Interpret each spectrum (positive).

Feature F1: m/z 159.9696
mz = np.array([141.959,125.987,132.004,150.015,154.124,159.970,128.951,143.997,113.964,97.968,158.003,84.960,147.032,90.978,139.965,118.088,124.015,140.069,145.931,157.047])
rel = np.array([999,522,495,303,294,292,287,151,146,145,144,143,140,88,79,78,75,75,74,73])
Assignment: Probably not a sample metabolite as such: iron adduct ion, FeC3H6NO3+. Confidence 0.97. tR 9 s.

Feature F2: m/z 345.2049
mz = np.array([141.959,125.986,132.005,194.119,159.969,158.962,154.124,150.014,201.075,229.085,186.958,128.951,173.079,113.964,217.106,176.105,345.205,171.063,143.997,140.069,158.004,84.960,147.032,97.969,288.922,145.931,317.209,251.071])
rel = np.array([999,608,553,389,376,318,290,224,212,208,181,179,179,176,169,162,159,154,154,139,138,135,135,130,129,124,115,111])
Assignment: Losses from the precursor: CO to 317.209. tR 11 s.

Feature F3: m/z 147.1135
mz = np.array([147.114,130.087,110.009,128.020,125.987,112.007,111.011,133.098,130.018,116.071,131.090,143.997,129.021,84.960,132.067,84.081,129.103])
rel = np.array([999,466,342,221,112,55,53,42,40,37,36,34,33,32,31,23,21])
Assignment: Ion formula probably C6H15N2O2+. tR 12 s.

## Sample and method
Species: Homo sapiens
MS platform: maXis
Study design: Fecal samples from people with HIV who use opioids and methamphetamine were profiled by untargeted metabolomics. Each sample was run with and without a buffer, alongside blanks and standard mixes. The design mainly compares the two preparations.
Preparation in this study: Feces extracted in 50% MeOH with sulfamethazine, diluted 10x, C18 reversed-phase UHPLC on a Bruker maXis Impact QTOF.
Treatment: no buffer
Clinical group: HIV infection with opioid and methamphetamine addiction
Material: feces
Extract: 50% methanol
Method: C18 RP-UHPLC, Bruker maXis Impact
Study: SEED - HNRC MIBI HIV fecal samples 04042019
